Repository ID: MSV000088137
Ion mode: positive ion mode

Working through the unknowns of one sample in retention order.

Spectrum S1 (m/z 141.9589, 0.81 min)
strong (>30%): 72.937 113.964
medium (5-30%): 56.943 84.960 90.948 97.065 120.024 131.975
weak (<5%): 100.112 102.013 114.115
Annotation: Likely inorganic or metal-containing ion. Confidence 0.80.

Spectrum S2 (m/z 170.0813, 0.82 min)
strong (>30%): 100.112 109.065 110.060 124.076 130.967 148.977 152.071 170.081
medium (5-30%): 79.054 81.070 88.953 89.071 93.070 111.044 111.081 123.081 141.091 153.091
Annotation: The ion is C8H12NO3+.

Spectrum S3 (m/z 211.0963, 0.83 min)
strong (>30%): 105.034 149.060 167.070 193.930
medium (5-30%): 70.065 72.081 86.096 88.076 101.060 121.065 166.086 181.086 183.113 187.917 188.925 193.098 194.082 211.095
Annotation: Mass differences fit CH2O to 181.086. Small ions: 166.086 C9H12NO2+, 121.065 C8H9O+, 101.060 C5H9O2+, 88.076 C4H10NO+, 72.081 C4H10N+, 70.065 C4H8N+.

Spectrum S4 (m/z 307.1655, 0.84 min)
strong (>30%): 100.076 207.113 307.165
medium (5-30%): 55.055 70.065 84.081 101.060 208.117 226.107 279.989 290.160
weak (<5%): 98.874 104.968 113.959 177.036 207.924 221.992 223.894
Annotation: Best ion formula, uncertain: C16H23N2O4+. Another ion of the same compound would help confirm this. Confidence 0.71.
Peaks: 55.055: C4H7+; 70.065: C4H8N+; 84.081: C5H10N+; 100.076: C5H10NO+; 101.060: C5H9O2+; 207.113: C11H15N2O2+; 226.107: C11H16NO4+ (C5H7N lost); 307.165: C16H23N2O4+ (precursor)

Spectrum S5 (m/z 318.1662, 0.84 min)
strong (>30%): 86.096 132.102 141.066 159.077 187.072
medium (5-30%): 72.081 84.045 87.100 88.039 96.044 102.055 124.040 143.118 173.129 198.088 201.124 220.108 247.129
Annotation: [M+H]+ of C13H23N3O6; a weak lead is Gly-Glu-Leu, CC(C)CC(NC(=O)C(CCC(=O)O)NC(=O)CN)C(=O)O or something close to it. Class: Carboxylic acids and derivatives. Confidence 0.51.
Peaks: 72.081: C4H10N+; 84.045: C4H6NO+; 86.096: C5H12N+; 88.039: C3H6NO2+; 96.044: C5H6NO+; 102.055: C4H8NO2+; 124.040: C6H6NO2+; 132.102: C6H14NO2+; 141.066: C6H9N2O2+; 143.118: C7H15N2O+; 159.077: C6H11N2O3+; 173.129: C8H17N2O2+; 187.072: C7H11N2O4+; 198.088: C8H12N3O3+; 201.124: C9H17N2O3+; 220.108: C11H14N3O2+ (C2H10O4 lost); 247.129: C10H19N2O5+ (C3H5NO lost)
Structure candidates for C13H23N3O6 [M+H]+, most likely first: Gly-Glu-Leu, CC(C)CC(NC(=O)C(CCC(=O)O)NC(=O)CN)C(=O)O (0.33); Gly-Glu-Ile, CCC(C)C(NC(=O)C(CCC(=O)O)NC(=O)CN)C(=O)O (0.09); something else (0.58)

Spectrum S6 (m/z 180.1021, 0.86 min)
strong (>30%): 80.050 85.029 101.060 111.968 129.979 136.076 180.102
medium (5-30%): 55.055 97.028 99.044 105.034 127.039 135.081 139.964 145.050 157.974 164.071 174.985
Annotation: Mass differences fit CH3NO to 135.081. Small ions: 136.076 C8H10NO+, 135.081 C9H11O+, 101.060 C5H9O2+, 99.044 C5H7O2+, 97.028 C5H5O2+, 85.029 C4H5O2+, 80.050 C5H6N+, 55.055 C4H7+.

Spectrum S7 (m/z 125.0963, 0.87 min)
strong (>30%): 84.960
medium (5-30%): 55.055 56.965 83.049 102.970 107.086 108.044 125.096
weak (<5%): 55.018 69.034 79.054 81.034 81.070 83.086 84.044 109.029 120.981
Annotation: Ion C8H13O+, likely [M+H]+ of C8H12O; structure open. Much of the strong signal is not assigned to this ion.

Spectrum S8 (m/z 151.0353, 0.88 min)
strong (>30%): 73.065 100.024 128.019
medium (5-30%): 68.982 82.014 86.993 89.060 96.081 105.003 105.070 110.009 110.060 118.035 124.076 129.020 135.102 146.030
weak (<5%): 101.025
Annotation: Likely magnesium adduct ion: MgC5H7N2O2+. Confidence 0.79.

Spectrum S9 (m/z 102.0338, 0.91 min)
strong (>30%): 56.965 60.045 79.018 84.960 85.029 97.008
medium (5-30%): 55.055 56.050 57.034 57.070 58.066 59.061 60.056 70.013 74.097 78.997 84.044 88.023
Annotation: Unassigned.

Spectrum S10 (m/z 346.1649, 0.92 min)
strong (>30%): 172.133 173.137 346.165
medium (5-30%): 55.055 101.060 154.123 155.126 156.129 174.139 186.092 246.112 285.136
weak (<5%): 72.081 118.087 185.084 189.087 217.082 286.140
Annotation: Best ion formula, uncertain: C19H24NO5+. This scan alone may not settle the call. Confidence 0.78.
Peaks: 55.055: C4H7+; 72.081: C4H10N+; 101.060: C5H9O2+; 118.087: C5H12NO2+; 154.123: C9H16NO+; 172.133: C9H18NO2+; 186.092: C12H12NO+; 246.112: C14H16NO3+; 285.136: C17H19NO3+•; 346.165: C19H24NO5+ (precursor)

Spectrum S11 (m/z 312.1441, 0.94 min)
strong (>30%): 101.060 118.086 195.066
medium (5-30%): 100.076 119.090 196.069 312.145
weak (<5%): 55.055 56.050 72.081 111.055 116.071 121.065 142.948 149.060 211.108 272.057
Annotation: Best ion formula, uncertain: C15H22NO6+. Confidence 0.66.
Peaks: 100.076: C5H10NO+; 101.060: C5H9O2+; 118.086: C5H12NO2+; 195.066: C10H11O4+; 312.145: C15H22NO6+ (precursor)

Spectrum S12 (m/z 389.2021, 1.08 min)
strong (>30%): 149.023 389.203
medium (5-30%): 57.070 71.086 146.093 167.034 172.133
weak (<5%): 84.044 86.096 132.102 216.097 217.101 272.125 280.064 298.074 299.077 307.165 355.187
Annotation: Ion C16H29N4O7+, likely [M+H]+ of C16H28N4O7; structure open. This scan alone may not settle the call. Confidence 0.85.
Peaks: 57.070: C4H9+; 71.086: C5H11+; 84.044: C4H6NO+; 86.096: C5H12N+; 132.102: C6H14NO2+; 146.093: C5H12N3O2+; 149.023: C8H5O3+; 167.034: C8H7O4+; 172.133: C9H18NO2+; 389.203: C16H29N4O7+ (precursor)

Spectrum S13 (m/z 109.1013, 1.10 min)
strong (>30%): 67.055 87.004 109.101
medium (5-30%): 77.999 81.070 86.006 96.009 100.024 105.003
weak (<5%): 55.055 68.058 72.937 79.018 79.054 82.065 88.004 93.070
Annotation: The ion is C8H13+. Possibly formed in the source. Much of the strong signal is not assigned to this ion.

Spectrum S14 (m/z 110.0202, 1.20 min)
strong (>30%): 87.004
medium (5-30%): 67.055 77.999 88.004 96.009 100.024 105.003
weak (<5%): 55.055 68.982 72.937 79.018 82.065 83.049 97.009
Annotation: Likely magnesium adduct ion: MgC2H4N3O+. Confidence 0.91.

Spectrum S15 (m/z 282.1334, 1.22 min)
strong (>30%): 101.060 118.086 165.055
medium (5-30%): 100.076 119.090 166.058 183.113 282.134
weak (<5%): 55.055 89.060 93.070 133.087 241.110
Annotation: Best ion formula, uncertain: C14H20NO5+. Confidence 0.64.
Peaks: 100.076: C5H10NO+; 101.060: C5H9O2+; 118.086: C5H12NO2+; 165.055: C9H9O3+; 282.134: C14H20NO5+ (precursor)

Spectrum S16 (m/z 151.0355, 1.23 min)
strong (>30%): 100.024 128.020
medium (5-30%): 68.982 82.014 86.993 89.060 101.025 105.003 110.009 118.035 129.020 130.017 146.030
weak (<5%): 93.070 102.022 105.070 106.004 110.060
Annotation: Likely magnesium adduct ion: MgC5H7N2O2+. Confidence 0.79.

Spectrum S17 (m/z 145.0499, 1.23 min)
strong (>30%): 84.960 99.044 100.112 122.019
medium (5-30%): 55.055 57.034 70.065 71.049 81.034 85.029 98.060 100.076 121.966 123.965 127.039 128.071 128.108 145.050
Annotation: The ion is C6H9O4+. Much of the strong signal is not assigned to this ion.

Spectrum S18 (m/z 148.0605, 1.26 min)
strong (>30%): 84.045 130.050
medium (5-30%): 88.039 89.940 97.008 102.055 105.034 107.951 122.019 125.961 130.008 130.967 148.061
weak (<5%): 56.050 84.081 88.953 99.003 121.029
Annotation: [M+H]+ of C5H9NO4, probably glutamic acid, NC(CCC(=O)O)C(=O)O. Class: Carboxylic acids and derivatives. This scan alone may not settle the call. Confidence 0.88.
Peaks: 84.045: C4H6NO+ (CH2O2 + H2O lost); 88.039: C3H6NO2+ (C2H4O2 lost); 102.055: C4H8NO2+ (CH2O2 lost); 130.050: C5H8NO3+ (H2O lost); 148.061: C5H10NO4+ (precursor)
Structure candidates for C5H9NO4 [M+H]+, most likely first: glutamic acid, NC(CCC(=O)O)C(=O)O (0.88); something else (0.12)

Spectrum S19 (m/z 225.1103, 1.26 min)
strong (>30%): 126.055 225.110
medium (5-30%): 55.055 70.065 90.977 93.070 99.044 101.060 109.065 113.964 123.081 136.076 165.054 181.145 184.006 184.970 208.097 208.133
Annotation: Small ions: 101.060 C5H9O2+, 99.044 C5H7O2+, 70.065 C4H8N+, 55.055 C4H7+.

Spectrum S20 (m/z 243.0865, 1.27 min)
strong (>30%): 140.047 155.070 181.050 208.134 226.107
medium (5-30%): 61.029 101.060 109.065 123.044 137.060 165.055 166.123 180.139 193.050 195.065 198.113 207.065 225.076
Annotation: [M+H]+ of C11H14O6; a weak lead is 2,3-dihydroxy-1-(4-hydroxy-3,5-dimethoxyphenyl)propan-1-one, COc1cc(C(=O)C(O)CO)cc(OC)c1O or something close to it. Class: Organooxygen compounds. Confidence 0.50.
Peaks: 61.029: C2H5O2+; 101.060: C5H9O2+; 109.065: C7H9O+; 123.044: C7H7O2+; 137.060: C8H9O2+; 140.047: C7H8O3+•; 155.070: C8H11O3+ (C3H4O3 lost); 165.055: C9H9O3+ (C2H6O3 lost); 181.050: C9H9O4+ (C2H6O2 lost); 193.050: C10H9O4+ (CH6O2 lost); 195.065: C10H11O4+ (CH4O2 lost); 207.065: C11H11O4+ (2 H2O lost); 225.076: C11H13O5+ (H2O lost)
Structure candidates for C11H14O6 [M+H]+, most likely first: 2,3-dihydroxy-1-(4-hydroxy-3,5-dimethoxyphenyl)propan-1-one, COc1cc(C(=O)C(O)CO)cc(OC)c1O (0.42); something else (0.58)

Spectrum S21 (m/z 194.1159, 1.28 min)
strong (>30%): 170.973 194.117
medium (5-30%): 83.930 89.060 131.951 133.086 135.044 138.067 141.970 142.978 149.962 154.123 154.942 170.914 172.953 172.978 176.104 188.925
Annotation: Ion C9H17NNaO2+, likely [M+Na]+ of C9H17NO2; structure open. Much of the strong signal is not assigned to this ion.

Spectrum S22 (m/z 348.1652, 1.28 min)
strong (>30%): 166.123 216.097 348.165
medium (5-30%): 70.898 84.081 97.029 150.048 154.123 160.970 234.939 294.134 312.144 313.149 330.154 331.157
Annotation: Ion C15H26NO8+, likely [M+H]+ of C15H25NO8; structure open. This scan alone may not settle the call. Confidence 0.88.
Peaks: 84.081: C5H10N+; 97.029: C5H5O2+; 154.123: C9H16NO+; 166.123: C10H16NO+; 294.134: C15H20NO5+ (3 H2O lost); 312.144: C15H22NO6+ (2 H2O lost); 330.154: C15H24NO7+ (H2O lost); 348.165: C15H26NO8+ (precursor)
Structure candidates for C15H25NO8 [M+H]+, most likely first: O=C(O)CC1(CNC(=O)C2OC(O)C(O)C(O)C2O)CCCCC1 (in silico) (0.11); something else (0.89)

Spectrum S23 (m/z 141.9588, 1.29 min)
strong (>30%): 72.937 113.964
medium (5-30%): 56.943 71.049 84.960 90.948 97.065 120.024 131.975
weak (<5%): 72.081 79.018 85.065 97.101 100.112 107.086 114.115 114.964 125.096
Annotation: Likely inorganic or metal-containing ion. Confidence 0.80.

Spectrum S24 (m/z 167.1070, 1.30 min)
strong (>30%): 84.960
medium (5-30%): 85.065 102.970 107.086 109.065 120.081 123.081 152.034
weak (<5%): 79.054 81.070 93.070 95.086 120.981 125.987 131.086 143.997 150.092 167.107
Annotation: Ion C10H15O2+, likely [M+H]+ of C10H14O2; structure open. Much of the strong signal is not assigned to this ion.

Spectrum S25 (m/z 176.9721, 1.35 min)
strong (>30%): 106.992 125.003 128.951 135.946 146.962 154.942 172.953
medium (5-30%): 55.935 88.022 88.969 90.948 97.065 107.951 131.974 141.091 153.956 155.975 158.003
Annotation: Likely inorganic or metal-containing ion. Confidence 0.80.
